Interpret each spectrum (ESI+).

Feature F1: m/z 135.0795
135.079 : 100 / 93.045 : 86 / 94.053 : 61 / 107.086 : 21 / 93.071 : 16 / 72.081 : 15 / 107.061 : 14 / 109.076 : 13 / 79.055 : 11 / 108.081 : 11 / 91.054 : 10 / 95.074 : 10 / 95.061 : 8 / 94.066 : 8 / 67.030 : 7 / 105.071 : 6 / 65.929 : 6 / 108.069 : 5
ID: Ion formula C9H11O+; adduct and structure open. May be an in-source fragment. It comes off at 627 s.

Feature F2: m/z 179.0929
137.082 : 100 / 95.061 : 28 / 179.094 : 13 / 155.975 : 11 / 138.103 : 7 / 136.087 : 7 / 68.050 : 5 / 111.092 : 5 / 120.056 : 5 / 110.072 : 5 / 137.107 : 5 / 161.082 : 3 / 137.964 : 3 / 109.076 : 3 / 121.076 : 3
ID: Likely formula C8H10N4O ([M+H]+, ion C8H11N4O+). Confidence 0.84. It comes off at 629 s.
Assigned peaks: 68.050 C4H6N+ loss of C4H5N3O | 95.061 C5H7N2+ loss of C3H4N2O | 110.072 C5H8N3+ loss of C3H3NO | 111.092 C6H11N2+ loss of C2N2O | 120.056 C6H6N3+ loss of C2H5NO | 136.087 C7H10N3+ loss of HNCO | 137.082 C6H9N4+ loss of C2H2O | 179.094 C8H11N4O+ (precursor)

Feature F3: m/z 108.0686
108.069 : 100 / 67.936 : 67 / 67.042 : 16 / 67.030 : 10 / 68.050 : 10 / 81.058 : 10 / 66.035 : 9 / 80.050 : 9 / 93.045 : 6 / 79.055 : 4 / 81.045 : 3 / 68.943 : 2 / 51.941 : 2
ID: Mass differences fit HCN to 81.058. Fragments with one fitting formula: 67.030 C3H3N2+. No confident formula. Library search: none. It comes off at 633 s.

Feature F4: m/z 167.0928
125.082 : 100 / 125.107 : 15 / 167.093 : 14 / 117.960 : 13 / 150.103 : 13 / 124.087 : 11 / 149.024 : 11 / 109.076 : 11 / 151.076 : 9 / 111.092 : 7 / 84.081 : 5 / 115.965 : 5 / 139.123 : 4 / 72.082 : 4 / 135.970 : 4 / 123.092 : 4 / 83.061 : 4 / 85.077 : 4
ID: Likely formula C7H10N4O ([M+H]+, ion C7H11N4O+). Class: Organonitrogen compounds. This scan alone may not settle the call. Confidence 0.83. It comes off at 633 s.
Candidates for C7H10N4O [M+H]+, with the chance of each: CC(=O)Nc1nc(C)nc(C)n1 (in silico) (0.07) | CC(=O)Nc1nnc(C)c(C)n1 (in silico) (0.04) | N-(4-amino-2-methylpyrimidin-5-yl)acetamide, CC(=O)Nc1cnc(C)nc1N (0.03) | other (0.86)
Assigned peaks: 72.082 C4H10N+ loss of C3HN3O | 84.081 C5H10N+ loss of C2HN3O | 109.076 C6H9N2+ loss of CH2N2O | 111.092 C6H11N2+ loss of CN2O | 124.087 C6H10N3+ loss of HNCO | 125.082 C5H9N4+ loss of C2H2O | 167.093 C7H11N4O+ (precursor)

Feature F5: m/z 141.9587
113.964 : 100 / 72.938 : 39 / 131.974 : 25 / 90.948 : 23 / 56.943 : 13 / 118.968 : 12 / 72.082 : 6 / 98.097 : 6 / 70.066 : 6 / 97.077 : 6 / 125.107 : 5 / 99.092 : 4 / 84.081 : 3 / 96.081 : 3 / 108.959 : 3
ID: Reads as inorganic or metal-containing ion. Confidence 0.80. It comes off at 634 s.

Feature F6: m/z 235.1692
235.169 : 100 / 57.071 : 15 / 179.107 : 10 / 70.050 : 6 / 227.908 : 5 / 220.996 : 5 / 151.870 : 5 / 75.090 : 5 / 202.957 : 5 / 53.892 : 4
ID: Tentatively 3,5-Ditert-butyl-4-hydroxybenzaldehyde, CC(C)(C)c1cc(C=O)cc(C(C)(C)C)c1O (C15H22O2, [M+H]+). It comes off at 641 s.

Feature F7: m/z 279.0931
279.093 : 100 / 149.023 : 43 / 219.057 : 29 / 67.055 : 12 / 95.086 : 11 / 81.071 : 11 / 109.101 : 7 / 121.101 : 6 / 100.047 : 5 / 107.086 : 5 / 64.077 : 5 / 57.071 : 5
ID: Tentative composition C18H16OP+. This scan alone may not settle the call. It comes off at 646 s.

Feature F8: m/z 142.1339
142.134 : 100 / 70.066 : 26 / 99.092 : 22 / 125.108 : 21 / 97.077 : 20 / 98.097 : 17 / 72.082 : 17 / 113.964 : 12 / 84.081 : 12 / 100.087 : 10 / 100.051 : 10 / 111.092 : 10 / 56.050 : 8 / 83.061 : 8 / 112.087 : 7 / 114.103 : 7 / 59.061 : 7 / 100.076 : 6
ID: Likely formula C7H15N3 ([M+H]+, ion C7H16N3+). Confidence 0.84. It comes off at 660 s.
Assigned peaks: 56.050 C3H6N+ loss of C4H10N2 | 59.061 C2H7N2+ loss of C5H9N | 70.066 C4H8N+ loss of C3H8N2 | 72.082 C4H10N+ loss of C3H6N2 | 83.061 C4H7N2+ loss of C3H9N | 84.081 C5H10N+ loss of C2H6N2 | 97.077 C5H9N2+ loss of C2H7N | 98.097 C6H12N+ loss of CH4N2 | 99.092 C5H11N2+ loss of C2H5N | 100.087 C4H10N3+ loss of C3H6 | 111.092 C6H11N2+ loss of CH5N | 112.087 C5H10N3+ loss of C2H6 | 114.103 C5H12N3+ loss of C2H4 | 125.108 C7H13N2+ loss of NH3 | 142.134 C7H16N3+ (precursor)

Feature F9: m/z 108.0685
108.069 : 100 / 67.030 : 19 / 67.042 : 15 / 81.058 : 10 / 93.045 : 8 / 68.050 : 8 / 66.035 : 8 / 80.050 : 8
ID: Mass differences fit HCN to 81.058. Fragments with one fitting formula: 67.030 C3H3N2+. No confident formula. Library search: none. It comes off at 663 s.

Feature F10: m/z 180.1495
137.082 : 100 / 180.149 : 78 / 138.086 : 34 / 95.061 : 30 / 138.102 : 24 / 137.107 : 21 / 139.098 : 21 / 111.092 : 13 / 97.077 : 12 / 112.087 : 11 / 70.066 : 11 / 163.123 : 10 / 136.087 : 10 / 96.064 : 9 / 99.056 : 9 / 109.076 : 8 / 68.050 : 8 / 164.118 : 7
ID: Tentative composition C10H18N3+. It comes off at 671 s.

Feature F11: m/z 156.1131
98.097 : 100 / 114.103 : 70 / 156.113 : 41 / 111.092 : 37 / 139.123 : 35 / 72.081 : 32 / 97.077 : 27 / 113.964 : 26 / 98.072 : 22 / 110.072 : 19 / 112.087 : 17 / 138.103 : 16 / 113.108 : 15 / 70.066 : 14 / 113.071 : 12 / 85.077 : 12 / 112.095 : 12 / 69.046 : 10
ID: Likely formula C7H13N3O ([M+H]+, ion C7H14N3O+). Confidence 0.85. It comes off at 681 s.
Assigned peaks: 69.046 C3H5N2+ loss of C4H9NO | 70.066 C4H8N+ loss of C3H6N2O | 72.081 C4H10N+ loss of C3H4N2O | 85.077 C4H9N2+ loss of C3H5NO | 97.077 C5H9N2+ loss of C2H5NO | 98.072 C4H8N3+ loss of C3H6O | 98.097 C6H12N+ loss of CH2N2O | 110.072 C5H8N3+ loss of C2H6O | 111.092 C6H11N2+ loss of CH3NO | 112.087 C5H10N3+ loss of C2H4O | 113.071 C5H9N2O+ loss of C2H5N | 113.108 C6H13N2+ loss of HNCO | 114.103 C5H12N3+ loss of C2H2O | 138.103 C7H12N3+ loss of H2O | 156.113 C7H14N3O+ (precursor)

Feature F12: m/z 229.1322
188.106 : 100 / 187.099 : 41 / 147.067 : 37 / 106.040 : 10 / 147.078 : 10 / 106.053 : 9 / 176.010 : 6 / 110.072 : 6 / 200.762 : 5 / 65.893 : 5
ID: Formula candidates: C14H17N2O+ (score 0.48, explains 75%). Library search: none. It comes off at 682 s.

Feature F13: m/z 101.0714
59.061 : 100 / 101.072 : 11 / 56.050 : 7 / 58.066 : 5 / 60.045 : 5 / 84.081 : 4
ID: Likely formula C4H8N2O ([M+H]+, ion C4H9N2O+). Class: Carboxylic acids and derivatives. Confidence 0.81. It comes off at 686 s.
Candidates for C4H8N2O [M+H]+, with the chance of each: N-(1-aminoethylidene)acetamide, CC(=O)N=C(C)N (0.10) | N-(methyliminomethyl)acetamide, CN=CNC(C)=O (0.05) | other (0.85)
Assigned peaks: 56.050 C3H6N+ loss of CH3NO | 58.066 C3H8N+ loss of HNCO | 59.061 C2H7N2+ loss of C2H2O | 60.045 C2H6NO+ loss of C2H3N | 101.072 C4H9N2O+ (precursor)

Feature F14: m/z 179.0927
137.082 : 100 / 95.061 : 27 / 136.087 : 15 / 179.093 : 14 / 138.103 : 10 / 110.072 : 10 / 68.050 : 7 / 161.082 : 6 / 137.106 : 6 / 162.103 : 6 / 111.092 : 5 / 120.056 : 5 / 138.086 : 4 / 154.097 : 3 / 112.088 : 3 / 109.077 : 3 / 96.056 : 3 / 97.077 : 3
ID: Likely formula C8H10N4O ([M+H]+, ion C8H11N4O+). Confidence 0.84. It comes off at 690 s.
Assigned peaks: 68.050 C4H6N+ loss of C4H5N3O | 95.061 C5H7N2+ loss of C3H4N2O | 110.072 C5H8N3+ loss of C3H3NO | 111.092 C6H11N2+ loss of C2N2O | 120.056 C6H6N3+ loss of C2H5NO | 136.087 C7H10N3+ loss of HNCO | 137.082 C6H9N4+ loss of C2H2O | 161.082 C8H9N4+ loss of H2O | 179.093 C8H11N4O+ (precursor)

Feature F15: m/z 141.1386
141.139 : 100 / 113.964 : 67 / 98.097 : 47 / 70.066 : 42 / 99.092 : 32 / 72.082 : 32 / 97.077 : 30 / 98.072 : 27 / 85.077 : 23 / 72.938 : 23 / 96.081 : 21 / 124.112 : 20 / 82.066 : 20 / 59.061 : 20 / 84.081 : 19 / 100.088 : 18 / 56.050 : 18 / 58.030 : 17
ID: Likely formula C8H16N2 ([M+H]+, ion C8H17N2+). Confidence 0.80. It comes off at 692 s.
Assigned peaks: 56.050 C3H6N+ loss of C5H11N | 59.061 C2H7N2+ loss of C6H10 | 70.066 C4H8N+ loss of C4H9N | 72.082 C4H10N+ loss of C4H7N | 82.066 C5H8N+ loss of C3H9N | 84.081 C5H10N+ loss of C3H7N | 85.077 C4H9N2+ loss of C4H8 | 96.081 C6H10N+ loss of C2H7N | 97.077 C5H9N2+ loss of C3H8 | 98.097 C6H12N+ loss of C2H5N | 99.092 C5H11N2+ loss of C3H6 | 124.112 C8H14N+ loss of NH3 | 141.139 C8H17N2+ (precursor)

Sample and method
Acquired on: Q Exactive
Run type: blank
Dataset: samples run for paper
Tags: negative mode
